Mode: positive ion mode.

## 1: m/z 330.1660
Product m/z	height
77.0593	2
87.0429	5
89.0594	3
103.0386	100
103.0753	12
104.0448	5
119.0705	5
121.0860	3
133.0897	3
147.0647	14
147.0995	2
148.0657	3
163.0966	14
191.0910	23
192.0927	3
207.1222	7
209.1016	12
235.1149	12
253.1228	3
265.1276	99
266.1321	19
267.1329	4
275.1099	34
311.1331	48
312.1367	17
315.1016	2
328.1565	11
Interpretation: Ion formula probably C14H24N3O6+. Another ion of the same compound would help confirm this. Observed at 140 s.
Fragment ions: 103.0386: C4H7O3+ | 103.0753: C5H11O2+ | 119.0705: C5H11O3+ | 147.0647: C6H11O4+ | 163.0966: C7H15O4+ | 191.0910: C8H15O5+ | 207.1222: C9H19O5+ | 209.1016: C8H17O6+

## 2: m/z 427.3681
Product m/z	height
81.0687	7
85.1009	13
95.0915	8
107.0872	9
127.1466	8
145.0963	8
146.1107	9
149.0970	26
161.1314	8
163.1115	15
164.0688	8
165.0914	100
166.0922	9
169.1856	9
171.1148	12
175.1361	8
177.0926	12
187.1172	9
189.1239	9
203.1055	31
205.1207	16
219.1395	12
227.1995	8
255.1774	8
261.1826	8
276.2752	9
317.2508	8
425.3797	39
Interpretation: Fragments with one fitting formula: 165.0914 C10H13O2+, 163.1115 C11H15O+, 85.1009 C6H13+. No formula scored well. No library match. Observed at 575 s.

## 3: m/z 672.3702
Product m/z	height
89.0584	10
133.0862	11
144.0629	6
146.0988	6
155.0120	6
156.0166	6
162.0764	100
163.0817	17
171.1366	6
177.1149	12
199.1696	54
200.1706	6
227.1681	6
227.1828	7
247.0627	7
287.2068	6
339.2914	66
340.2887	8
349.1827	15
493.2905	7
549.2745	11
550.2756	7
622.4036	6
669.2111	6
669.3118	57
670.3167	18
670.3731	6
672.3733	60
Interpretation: Fragments with one fitting formula: 162.0764 C6H12NO4+, 133.0862 C6H13O3+. No formula scored well. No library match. Observed at 344 s.

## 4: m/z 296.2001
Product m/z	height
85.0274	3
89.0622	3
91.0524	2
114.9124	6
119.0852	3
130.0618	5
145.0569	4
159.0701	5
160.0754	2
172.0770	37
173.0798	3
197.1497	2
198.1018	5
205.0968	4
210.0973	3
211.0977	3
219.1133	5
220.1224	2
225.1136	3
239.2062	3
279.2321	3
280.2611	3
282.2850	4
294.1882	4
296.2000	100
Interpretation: Ion formula probably C20H26NO+. This scan alone may not settle the call. Observed at 327 s.

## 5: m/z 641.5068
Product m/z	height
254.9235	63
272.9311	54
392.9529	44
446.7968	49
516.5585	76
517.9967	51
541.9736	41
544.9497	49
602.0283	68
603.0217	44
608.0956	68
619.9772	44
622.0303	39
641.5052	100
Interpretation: Likely inorganic or metal-containing ion. Observed at 75 s.

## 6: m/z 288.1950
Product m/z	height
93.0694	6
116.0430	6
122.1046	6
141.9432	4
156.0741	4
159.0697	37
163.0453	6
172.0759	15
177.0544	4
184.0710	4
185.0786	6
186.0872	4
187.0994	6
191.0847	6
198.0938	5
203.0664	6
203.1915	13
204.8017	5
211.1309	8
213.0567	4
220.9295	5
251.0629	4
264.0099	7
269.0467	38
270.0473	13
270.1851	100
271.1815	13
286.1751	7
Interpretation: Precursor loses H2O to 270.1851. Fragments with one fitting formula: 93.0694 C7H9+. No formula scored well. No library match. Observed at 248 s.

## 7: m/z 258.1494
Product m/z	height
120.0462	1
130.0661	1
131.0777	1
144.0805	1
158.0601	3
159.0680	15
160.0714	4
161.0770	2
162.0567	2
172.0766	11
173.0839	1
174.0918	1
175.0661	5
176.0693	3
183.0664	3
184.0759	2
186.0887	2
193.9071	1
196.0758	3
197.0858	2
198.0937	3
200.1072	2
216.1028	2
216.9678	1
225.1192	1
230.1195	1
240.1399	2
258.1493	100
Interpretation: Ion C16H20NO2+, likely [M+H]+ of C16H19NO2; structure open. This scan alone may not settle the call. Observed at 264 s.
Fragment ions: 144.0805: C10H10N+ | 158.0601: C10H8NO+ | 159.0680: C10H9NO+• | 172.0766: C11H10NO+ | 174.0918: C11H12NO+ | 184.0759: C12H10NO+ | 196.0758: C13H10NO+ | 200.1072: C13H14NO+ | 216.1028: C13H14NO2+ | 258.1493: precursor

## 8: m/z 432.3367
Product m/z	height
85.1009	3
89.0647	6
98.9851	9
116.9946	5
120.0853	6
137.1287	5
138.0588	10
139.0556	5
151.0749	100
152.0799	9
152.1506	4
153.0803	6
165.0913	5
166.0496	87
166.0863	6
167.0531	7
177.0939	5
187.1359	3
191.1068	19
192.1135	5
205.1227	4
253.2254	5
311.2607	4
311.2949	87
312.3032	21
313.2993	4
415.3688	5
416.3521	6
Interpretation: Fragments with one fitting formula: 166.0863 C9H12NO2+, 165.0913 C10H13O2+. No formula scored well. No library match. Observed at 481 s.

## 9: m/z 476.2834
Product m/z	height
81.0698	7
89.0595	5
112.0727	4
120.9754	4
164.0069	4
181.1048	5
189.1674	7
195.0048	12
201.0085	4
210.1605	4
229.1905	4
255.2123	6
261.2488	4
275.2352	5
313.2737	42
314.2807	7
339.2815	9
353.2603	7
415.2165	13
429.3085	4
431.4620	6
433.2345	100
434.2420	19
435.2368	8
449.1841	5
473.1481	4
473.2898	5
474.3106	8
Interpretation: Fragments with one fitting formula: 89.0595 C4H9O2+, 81.0698 C6H9+. No formula scored well. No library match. Observed at 350 s.

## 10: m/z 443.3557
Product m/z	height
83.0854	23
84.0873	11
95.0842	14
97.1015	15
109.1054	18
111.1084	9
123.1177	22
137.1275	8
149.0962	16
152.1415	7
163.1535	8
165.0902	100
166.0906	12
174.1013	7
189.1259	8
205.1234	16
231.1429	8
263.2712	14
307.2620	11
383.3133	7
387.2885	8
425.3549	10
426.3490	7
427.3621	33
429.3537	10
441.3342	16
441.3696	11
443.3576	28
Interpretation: Fragments with one fitting formula: 149.0962 C10H13O+, 97.1015 C7H13+, 83.0854 C6H11+. No formula scored well. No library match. Observed at 467 s.

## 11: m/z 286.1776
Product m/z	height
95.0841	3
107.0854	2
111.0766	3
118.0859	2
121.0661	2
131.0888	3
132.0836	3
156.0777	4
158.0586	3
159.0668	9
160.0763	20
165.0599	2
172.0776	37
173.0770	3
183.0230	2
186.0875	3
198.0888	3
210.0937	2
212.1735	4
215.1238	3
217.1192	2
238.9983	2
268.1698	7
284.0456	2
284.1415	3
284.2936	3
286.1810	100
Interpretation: Fragments with one fitting formula: 159.0668 C8H7N4+, 118.0859 C5H12NO2+, 107.0854 C8H11+. No formula scored well. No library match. Observed at 256 s.

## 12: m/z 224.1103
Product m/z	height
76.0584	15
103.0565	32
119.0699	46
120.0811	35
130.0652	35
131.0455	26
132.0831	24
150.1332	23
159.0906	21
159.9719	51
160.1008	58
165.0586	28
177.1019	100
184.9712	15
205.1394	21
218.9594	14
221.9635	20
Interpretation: Fragments with one fitting formula: 120.0811 C8H10N+. Commonly read as 120.0811 (phenylalanine immonium), though other structures fit. No formula scored well. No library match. Observed at 128 s.

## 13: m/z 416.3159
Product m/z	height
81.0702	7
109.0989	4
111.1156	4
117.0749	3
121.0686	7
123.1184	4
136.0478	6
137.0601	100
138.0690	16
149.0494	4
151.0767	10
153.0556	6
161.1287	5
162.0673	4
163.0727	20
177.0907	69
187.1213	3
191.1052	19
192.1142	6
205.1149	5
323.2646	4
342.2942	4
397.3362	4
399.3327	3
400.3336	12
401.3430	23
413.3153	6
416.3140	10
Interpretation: Ion formula probably C26H42NO3+. This scan alone may not settle the call. Observed at 461 s.
Fragment ions: 81.0702: C6H9+ | 137.0601: C8H9O2+ | 153.0556: C8H9O3+ | 177.0907: C11H13O2+ | 416.3140: precursor

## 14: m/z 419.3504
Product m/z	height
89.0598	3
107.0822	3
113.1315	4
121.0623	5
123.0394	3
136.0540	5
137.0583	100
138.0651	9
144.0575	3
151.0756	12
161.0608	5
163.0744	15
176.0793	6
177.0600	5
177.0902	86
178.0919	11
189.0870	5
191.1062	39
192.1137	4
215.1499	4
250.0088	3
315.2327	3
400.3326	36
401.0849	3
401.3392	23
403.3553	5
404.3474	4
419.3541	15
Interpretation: Precursor loses H2O to 401.3392. Fragments with one fitting formula: 151.0756 C9H11O2+. No formula scored well. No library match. Observed at 459 s.

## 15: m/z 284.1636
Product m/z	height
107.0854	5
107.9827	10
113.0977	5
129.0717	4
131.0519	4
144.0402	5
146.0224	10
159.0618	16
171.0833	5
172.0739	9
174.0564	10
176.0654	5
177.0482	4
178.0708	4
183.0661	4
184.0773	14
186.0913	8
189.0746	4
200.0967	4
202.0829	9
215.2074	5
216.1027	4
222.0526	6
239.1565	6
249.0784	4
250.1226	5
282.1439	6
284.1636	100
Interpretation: Ion formula probably C18H22NO2+. This scan alone may not settle the call. Observed at 285 s.

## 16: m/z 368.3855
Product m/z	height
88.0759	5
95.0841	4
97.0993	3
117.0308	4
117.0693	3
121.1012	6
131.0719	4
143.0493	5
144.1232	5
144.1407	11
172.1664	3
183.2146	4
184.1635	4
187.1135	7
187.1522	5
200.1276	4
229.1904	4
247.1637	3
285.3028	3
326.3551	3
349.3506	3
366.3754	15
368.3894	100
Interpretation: Fragments with one fitting formula: 121.1012 C9H13+, 88.0759 C4H10NO+. No formula scored well. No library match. Observed at 536 s.

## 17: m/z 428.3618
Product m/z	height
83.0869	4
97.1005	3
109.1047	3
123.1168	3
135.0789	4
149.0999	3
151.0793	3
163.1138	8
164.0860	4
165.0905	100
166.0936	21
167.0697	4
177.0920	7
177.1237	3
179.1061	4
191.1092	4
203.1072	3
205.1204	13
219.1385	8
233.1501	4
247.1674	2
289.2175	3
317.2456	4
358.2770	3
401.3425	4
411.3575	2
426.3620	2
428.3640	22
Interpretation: Ion formula probably C29H47O2+. The selected precursor is its M+1 isotope peak. Observed at 559 s.

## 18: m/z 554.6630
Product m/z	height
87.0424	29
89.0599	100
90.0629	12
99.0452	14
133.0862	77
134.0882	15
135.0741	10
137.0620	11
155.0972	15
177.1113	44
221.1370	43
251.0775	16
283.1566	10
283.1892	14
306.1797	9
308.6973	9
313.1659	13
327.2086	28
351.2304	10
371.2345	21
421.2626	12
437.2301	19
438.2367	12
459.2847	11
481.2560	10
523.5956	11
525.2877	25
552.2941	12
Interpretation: Fragments with one fitting formula: 133.0862 C6H13O3+, 89.0599 C4H9O2+. Commonly read as 133.0862 (polyethylene glycol unit), 89.0599 (polyethylene glycol unit), though other structures fit. No formula scored well. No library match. Observed at 223 s.

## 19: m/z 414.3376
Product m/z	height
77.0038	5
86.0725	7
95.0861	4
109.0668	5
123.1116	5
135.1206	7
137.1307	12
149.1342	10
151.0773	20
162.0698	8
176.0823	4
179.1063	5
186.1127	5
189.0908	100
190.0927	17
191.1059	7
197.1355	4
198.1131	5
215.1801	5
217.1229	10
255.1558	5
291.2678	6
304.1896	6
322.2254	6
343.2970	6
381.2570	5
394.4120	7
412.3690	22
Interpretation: Tentative formulas, best first: C27H44NO2+ (35% of fragment height). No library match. Observed at 558 s.

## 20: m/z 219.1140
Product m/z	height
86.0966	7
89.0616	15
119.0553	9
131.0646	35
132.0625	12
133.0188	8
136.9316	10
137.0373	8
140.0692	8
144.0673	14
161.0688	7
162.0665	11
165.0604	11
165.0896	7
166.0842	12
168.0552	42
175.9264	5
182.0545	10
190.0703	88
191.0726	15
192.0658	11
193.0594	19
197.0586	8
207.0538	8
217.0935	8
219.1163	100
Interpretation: Fragments with one fitting formula: 86.0966 C5H12N+. No formula scored well. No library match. Observed at 160 s.

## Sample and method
Sample origin: Homo sapiens
Mass spectrometer: maXis impact HD
Material: stool (fecal swab)
Extract: 90% ethanol-water
Method: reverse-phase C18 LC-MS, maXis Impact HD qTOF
Project: American Gut Phase 1 - Metabolomics
